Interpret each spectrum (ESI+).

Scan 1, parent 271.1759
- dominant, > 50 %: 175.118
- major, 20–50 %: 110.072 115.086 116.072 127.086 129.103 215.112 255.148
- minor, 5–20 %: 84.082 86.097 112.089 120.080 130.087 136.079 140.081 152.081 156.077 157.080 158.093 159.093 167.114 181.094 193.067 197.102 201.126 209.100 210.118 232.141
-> Ion formula probably C12H23N4O3+. (p = 0.54). tR 155 s.
Peak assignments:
- m/z 215.112 C8H15N4O3+ (C4H8 lost)
- m/z 197.102 C8H13N4O2+ (C4H10O lost)
- m/z 175.118 C6H15N4O2+ (C6H8O lost)
- m/z 167.114 C4H15N4O3+ (C8H8 lost)
- m/z 159.093 C10H11N2+ (C2H12N2O3 lost)
- m/z 158.093 C6H12N3O2+ (C6H11NO lost)
- m/z 156.077 C6H10N3O2+ (C6H13NO lost)
- m/z 152.081 C7H10N3O+ (C5H13NO2 lost)
- m/z 140.081 C6H10N3O+ (C6H13NO2 lost)
- m/z 130.087 C6H12NO2+ (C6H11N3O lost)
- m/z 129.103 C6H13N2O+ (C6H10N2O2 lost)
- m/z 127.086 C6H11N2O+ (C6H12N2O2 lost)
- m/z 120.080 C8H10N+ (C4H13N3O3 lost)
- m/z 116.072 C5H10NO2+ (C7H13N3O lost)
- m/z 115.086 C5H11N2O+ (C7H12N2O2 lost)
- m/z 110.072 C5H8N3+ (C7H15NO3 lost)
- m/z 86.097 C5H12N+ (C7H11N3O3 lost)
- m/z 84.082 C5H10N+ (C7H13N3O3 lost)

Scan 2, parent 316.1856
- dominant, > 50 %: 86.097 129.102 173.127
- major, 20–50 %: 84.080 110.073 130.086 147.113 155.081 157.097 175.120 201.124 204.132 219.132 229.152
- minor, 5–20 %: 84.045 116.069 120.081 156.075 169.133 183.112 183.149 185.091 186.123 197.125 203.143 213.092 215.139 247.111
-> Ion formula probably C14H26N3O5+. This scan alone may not settle the call. (p = 0.69). tR 157 s.
Peak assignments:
- m/z 229.152 C11H21N2O3+ (C3H5NO2 lost)
- m/z 219.132 C9H19N2O4+ (C5H7NO lost)
- m/z 215.139 C10H19N2O3+ (C4H7NO2 lost)
- m/z 201.124 C9H17N2O3+ (C5H9NO2 lost)
- m/z 186.123 C8H16N3O2+ (C6H10O3 lost)
- m/z 185.091 C8H13N2O3+ (C6H13NO2 lost)
- m/z 183.149 C10H19N2O+ (C4H7NO4 lost)
- m/z 183.112 C9H15N2O2+ (C5H11NO3 lost)
- m/z 173.127 C8H17N2O2+ (C6H9NO3 lost)
- m/z 169.133 C9H17N2O+ (C5H9NO4 lost)
- m/z 157.097 C7H13N2O2+ (C7H13NO3 lost)
- m/z 156.075 C6H10N3O2+ (C8H16O3 lost)
- m/z 155.081 C7H11N2O2+ (C7H15NO3 lost)
- m/z 147.113 C6H15N2O2+ (C8H11NO3 lost)
- m/z 130.086 C6H12NO2+ (C8H14N2O3 lost)
- m/z 129.102 C6H13N2O+ (C8H13NO4 lost)
- m/z 120.081 C8H10N+ (C6H16N2O5 lost)
- m/z 116.069 C5H10NO2+
- m/z 86.097 C5H12N+
- m/z 84.080 C5H10N+
- m/z 84.045 C4H6NO+

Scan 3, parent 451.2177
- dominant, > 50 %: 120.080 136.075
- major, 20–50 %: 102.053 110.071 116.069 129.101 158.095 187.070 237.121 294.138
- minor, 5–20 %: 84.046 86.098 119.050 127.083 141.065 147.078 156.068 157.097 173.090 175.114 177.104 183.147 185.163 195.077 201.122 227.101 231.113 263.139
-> Ion formula probably C21H31N4O7+. This scan alone may not settle the call. (p = 0.70). tR 190 s.
Peak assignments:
- m/z 263.139 C14H19N2O3+ (C7H12N2O4 lost)
- m/z 231.113 C13H15N2O2+
- m/z 201.122 C9H17N2O3+
- m/z 195.077 C9H11N2O3+
- m/z 187.070 C7H11N2O4+
- m/z 185.163 C10H21N2O+
- m/z 177.104 C10H13N2O+
- m/z 175.114 C12H15O+
- m/z 173.090 C7H13N2O3+
- m/z 158.095 C11H12N+
- m/z 157.097 C7H13N2O2+
- m/z 147.078 C5H11N2O3+
- m/z 141.065 C6H9N2O2+
- m/z 136.075 C8H10NO+
- m/z 129.101 C6H13N2O+
- m/z 120.080 C8H10N+
- m/z 119.050 C8H7O+
- m/z 110.071 C5H8N3+
- m/z 86.098 C5H12N+
- m/z 84.046 C4H6NO+

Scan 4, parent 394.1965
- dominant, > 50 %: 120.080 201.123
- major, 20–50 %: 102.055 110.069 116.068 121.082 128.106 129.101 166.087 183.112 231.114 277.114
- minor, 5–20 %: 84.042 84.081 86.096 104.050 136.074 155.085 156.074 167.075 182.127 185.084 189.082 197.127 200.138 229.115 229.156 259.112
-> [M+H]+ of C19H27N3O6; probably Glu-Val-Phe, CC(C)C(NC(=O)C(N)CCC(=O)O)C(=O)NC(Cc1ccccc1)C(=O)O or a near isomer. (p = 0.84). tR 198 s.
Ranked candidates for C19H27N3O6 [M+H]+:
- Glu-Val-Phe, CC(C)C(NC(=O)C(N)CCC(=O)O)C(=O)NC(Cc1ccccc1)C(=O)O: 26%
- Glu-Phe-Val, CC(C)C(NC(=O)C(Cc1ccccc1)NC(=O)C(N)CCC(=O)O)C(=O)O: 9%
- Val-Glu-Phe, CC(C)C(N)C(=O)NC(CCC(=O)O)C(=O)NC(Cc1ccccc1)C(=O)O: 4%
- none of these: 61%
Peak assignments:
- m/z 231.114 C13H15N2O2+ (C6H13NO4 lost)
- m/z 229.156 C11H21N2O3+ (C8H7NO3 lost)
- m/z 201.123 C9H17N2O3+ (C10H11NO3 lost)
- m/z 200.138 C9H18N3O2+ (C10H10O4 lost)
- m/z 197.127 C10H17N2O2+ (C9H11NO4 lost)
- m/z 183.112 C9H15N2O2+
- m/z 182.127 C9H16N3O+
- m/z 166.087 C9H12NO2+
- m/z 155.085 C12H11+
- m/z 129.101 C6H13N2O+
- m/z 128.106 C7H14NO+
- m/z 120.080 C8H10N+
- m/z 110.069 C5H8N3+
- m/z 104.050 C7H6N+
- m/z 102.055 C4H8NO2+
- m/z 86.096 C5H12N+
- m/z 84.081 C5H10N+

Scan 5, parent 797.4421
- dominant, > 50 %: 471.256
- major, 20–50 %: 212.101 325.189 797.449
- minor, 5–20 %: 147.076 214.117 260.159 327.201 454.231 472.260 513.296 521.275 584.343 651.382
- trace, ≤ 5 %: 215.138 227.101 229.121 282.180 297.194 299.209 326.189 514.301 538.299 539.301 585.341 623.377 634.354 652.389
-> Ion formula probably C35H61N10O11+. (p = 0.75). tR 231 s.
Peak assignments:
- m/z 797.449 C35H61N10O11+ precursor
- m/z 147.076 C5H11N2O3+

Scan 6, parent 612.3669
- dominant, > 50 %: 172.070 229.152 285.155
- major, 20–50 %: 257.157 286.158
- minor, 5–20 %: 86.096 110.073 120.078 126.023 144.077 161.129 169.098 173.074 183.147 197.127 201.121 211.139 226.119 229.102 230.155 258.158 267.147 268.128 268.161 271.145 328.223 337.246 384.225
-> Ion C28H50N7O8+, likely [M+H]+ of C28H49N7O8; structure open. (p = 0.88). tR 246 s.
Peak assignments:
- m/z 384.225 C17H30N5O5+
- m/z 271.145 C16H19N2O2+
- m/z 268.161 C8H22N5O5+
- m/z 257.157 C6H21N6O5+
- m/z 226.119 C10H16N3O3+
- m/z 211.139 C6H19N4O4+
- m/z 172.070 C6H10N3O3+
- m/z 169.098 C8H13N2O2+
- m/z 161.129 C7H17N2O2+
- m/z 144.077 C5H10N3O2+
- m/z 86.096 C5H12N+

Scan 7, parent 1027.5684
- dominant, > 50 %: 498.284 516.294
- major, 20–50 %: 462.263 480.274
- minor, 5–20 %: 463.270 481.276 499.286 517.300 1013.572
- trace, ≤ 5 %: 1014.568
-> Ion formula probably C52H87N2O14S2+. Another ion of the same compound would help confirm this. (p = 0.70). tR 275 s.

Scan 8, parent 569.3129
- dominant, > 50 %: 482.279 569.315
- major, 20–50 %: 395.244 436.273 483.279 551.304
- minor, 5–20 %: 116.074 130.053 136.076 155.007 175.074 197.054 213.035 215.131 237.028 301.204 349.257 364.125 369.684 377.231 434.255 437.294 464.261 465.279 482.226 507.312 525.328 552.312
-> Ion formula probably C25H46N4NaO9+. Another ion of the same compound would help confirm this. (p = 0.62). tR 355 s.
Peak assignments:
- m/z 569.315 C25H46N4NaO9+ precursor
- m/z 551.304 C25H44N4NaO8+ (H2O lost)
- m/z 525.328 C24H46N4NaO7+ (CO2 lost)
- m/z 507.312 C24H44N4NaO6+ (CH2O3 lost)
- m/z 436.273 C24H38NO6+ (CH8N3NaO3 lost)
- m/z 136.076 C8H10NO+

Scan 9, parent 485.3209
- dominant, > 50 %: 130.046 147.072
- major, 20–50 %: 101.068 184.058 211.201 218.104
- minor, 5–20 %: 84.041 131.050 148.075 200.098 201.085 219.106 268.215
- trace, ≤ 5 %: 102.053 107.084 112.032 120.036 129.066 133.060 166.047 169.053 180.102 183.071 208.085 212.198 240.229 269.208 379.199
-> Ion formula probably C25H45N2O7+. tR 369 s.

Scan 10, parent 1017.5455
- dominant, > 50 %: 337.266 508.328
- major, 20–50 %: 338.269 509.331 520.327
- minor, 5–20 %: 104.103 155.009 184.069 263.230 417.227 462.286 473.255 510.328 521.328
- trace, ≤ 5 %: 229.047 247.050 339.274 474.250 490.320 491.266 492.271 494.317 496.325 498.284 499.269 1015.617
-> A weak lead: LPS 16:0, C22H44NO9P, [2M+Na]+. Another ion of the same compound would help confirm this. (p = 0.52). tR 392 s.
Peak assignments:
- m/z 263.230 C13H31N2O3+

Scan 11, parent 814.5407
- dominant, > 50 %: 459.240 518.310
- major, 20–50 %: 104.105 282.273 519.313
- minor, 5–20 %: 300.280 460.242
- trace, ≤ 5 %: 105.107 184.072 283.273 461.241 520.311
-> Ion formula probably C45H78NNaO8P+. Another ion of the same compound would help confirm this. tR 407 s.

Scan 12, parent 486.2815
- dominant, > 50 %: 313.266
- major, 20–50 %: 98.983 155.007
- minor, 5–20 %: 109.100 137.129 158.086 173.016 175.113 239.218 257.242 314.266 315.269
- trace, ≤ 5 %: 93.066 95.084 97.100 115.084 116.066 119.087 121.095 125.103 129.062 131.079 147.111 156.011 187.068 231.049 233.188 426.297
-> Ion C21H45NO9P+, likely [M+H]+ of C21H44NO9P; structure open. Class: Glycerophospholipids. (p = 0.77). tR 409 s.
Peak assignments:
- m/z 314.266 C18H36NO3+ (C3H9O6P lost)
- m/z 175.113 C12H15O+
- m/z 119.087 C9H11+
- m/z 109.100 C8H13+
- m/z 98.983 H4O4P+
- m/z 95.084 C7H11+

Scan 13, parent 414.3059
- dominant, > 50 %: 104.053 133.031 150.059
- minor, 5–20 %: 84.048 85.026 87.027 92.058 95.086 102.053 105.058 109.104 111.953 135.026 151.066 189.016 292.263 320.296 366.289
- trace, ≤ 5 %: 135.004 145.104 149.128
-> A weak lead: FA 18:1 amide of methionine, C23H43NO3S, [M+H]+. (p = 0.65). tR 506 s.
Peak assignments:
- m/z 320.296 C21H38NO+ (C2H6O2S lost)
- m/z 292.263 C19H34NO+ (C4H10O2S lost)
- m/z 150.059 C5H12NO2S+
- m/z 145.104 C8H17S+
- m/z 135.026 C8H7S+
- m/z 133.031 C5H9O2S+
- m/z 104.053 C4H10NS+
- m/z 95.086 C7H11+
- m/z 87.027 C4H7S+

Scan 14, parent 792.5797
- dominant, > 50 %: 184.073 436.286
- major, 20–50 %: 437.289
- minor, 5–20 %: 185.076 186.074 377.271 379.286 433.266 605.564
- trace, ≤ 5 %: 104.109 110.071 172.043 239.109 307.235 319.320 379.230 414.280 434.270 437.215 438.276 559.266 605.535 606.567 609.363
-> A weak lead: PS 36:0, C42H82NO10P, [M+H]+. This scan alone may not settle the call. (p = 0.69). tR 506 s.
Peak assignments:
- m/z 605.564 C36H78O4P+ (C6H5NO6 lost)
- m/z 379.286 C23H39O4+
- m/z 377.271 C23H37O4+
- m/z 186.074 C8H12NO4+
- m/z 184.073 C5H15NO4P+

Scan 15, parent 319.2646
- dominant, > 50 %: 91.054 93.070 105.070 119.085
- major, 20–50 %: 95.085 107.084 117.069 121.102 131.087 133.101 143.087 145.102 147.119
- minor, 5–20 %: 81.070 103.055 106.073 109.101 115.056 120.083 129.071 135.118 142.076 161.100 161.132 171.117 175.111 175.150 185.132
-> A weak lead: FA 20:4 methyl ester, C21H34O2, [M+H]+. (p = 0.56). tR 547 s.
Peak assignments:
- m/z 175.150 C13H19+ (C8H16O2 lost)
- m/z 175.111 C12H15O+ (C9H20O lost)
- m/z 171.117 C13H15+ (C8H20O2 lost)
- m/z 161.132 C12H17+ (C9H18O2 lost)
- m/z 145.102 C11H13+ (C10H22O2 lost)
- m/z 143.087 C11H11+ (C10H24O2 lost)
- m/z 135.118 C10H15+ (C11H20O2 lost)
- m/z 133.101 C10H13+ (C11H22O2 lost)
- m/z 131.087 C10H11+ (C11H24O2 lost)
- m/z 129.071 C10H9+ (C11H26O2 lost)
- m/z 121.102 C9H13+ (C12H22O2 lost)
- m/z 119.085 C9H11+
- m/z 117.069 C9H9+
- m/z 115.056 C9H7+
- m/z 109.101 C8H13+
- m/z 107.084 C8H11+
- m/z 105.070 C8H9+
- m/z 103.055 C8H7+
- m/z 95.085 C7H11+
- m/z 93.070 C7H9+
- m/z 91.054 C7H7+
- m/z 81.070 C6H9+

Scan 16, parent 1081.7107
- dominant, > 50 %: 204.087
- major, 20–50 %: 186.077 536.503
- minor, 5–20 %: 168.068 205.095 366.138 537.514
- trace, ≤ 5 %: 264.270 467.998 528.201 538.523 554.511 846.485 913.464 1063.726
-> Tentatively GA2 t18:0/16:1, CCCCCCCCCC=CCCCCC(=O)NC(COC1OC(CO)C(OC2OC(CO)C(OC3OC(CO)C(O)C(O)C3NC(C)=O)C(O)C2O)C(O)C1O)C(O)C(O)CCCCCCCCCCCCCC or a related isomer (C54H100N2O19, [M+H]+). (p = 0.51). tR 577 s.
Peak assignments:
- m/z 264.270 C18H34N+
- m/z 205.095 C11H13N2O2+
- m/z 204.087 C8H14NO5+
- m/z 186.077 C8H12NO4+

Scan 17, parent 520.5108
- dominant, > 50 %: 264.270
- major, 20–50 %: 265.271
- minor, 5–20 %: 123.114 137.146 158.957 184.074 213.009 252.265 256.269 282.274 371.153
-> A weak lead: Cer 34:1;O2, C34H67NO3, [M+H-H2O]+. Another ion of the same compound would help confirm this. (p = 0.50). tR 723 s.
Peak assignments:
- m/z 264.270 C18H34N+

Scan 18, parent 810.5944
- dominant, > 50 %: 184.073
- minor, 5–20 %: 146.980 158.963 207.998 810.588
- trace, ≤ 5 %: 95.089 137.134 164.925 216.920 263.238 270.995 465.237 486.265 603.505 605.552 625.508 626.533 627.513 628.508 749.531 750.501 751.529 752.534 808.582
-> Ion C46H85NO8P+, likely [M+H]+ of C46H84NO8P; structure open. Class: Glycerophospholipids. (p = 0.78). tR 794 s.
Peak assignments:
- m/z 184.073 C5H15NO4P+

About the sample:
Source: Mus musculus
Instrument: maXis
Extract: methanol-water (7:3)
Background: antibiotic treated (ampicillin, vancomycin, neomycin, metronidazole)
Treatment: gavage of Taurocholic acid
Health: healthy
Method: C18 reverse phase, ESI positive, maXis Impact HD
Material: duodenum
Dataset: Antibiotic Mice All Tissue
Tags: Antibiotics, Bile Acids, Mice tissue
